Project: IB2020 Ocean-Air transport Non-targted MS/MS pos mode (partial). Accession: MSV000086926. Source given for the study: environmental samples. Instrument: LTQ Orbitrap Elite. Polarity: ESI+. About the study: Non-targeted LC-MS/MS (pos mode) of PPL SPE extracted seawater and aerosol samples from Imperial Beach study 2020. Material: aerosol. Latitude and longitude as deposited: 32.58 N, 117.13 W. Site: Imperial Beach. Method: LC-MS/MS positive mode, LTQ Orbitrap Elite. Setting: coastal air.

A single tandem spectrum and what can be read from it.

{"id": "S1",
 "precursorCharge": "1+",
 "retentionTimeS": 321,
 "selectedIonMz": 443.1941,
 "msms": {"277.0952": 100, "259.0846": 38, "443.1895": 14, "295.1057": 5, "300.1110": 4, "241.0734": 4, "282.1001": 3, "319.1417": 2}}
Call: Candidate ion formulas, none certain: C19H31N4O6S+ 0.12.
